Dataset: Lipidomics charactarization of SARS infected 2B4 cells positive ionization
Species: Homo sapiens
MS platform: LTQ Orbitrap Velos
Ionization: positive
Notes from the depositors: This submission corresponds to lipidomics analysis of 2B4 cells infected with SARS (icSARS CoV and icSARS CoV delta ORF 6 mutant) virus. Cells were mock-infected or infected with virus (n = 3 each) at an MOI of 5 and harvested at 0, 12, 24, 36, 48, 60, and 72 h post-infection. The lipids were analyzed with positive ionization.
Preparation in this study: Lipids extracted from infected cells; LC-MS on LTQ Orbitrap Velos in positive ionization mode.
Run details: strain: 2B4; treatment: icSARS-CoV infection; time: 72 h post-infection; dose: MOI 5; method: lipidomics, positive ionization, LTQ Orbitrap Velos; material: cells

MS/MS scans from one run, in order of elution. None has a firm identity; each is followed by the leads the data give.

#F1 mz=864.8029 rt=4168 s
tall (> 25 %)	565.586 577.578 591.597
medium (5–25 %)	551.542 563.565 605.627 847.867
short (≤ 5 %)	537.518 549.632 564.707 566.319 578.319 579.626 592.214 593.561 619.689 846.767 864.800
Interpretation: Best ion formula, uncertain: C54H106NO6+. A better scan would help confirm this. Estimated probability 0.86.

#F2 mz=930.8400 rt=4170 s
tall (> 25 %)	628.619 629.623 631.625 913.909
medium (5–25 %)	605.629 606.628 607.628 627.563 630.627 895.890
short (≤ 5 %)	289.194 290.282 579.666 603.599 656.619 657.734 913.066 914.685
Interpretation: Best ion formula, uncertain: C59H110NO6+. The selected precursor is its M+2 isotope peak.

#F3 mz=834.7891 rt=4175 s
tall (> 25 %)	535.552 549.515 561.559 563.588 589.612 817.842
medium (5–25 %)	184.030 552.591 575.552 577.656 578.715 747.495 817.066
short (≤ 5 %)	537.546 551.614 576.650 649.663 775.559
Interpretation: Best ion formula, uncertain: C53H104NO5+.
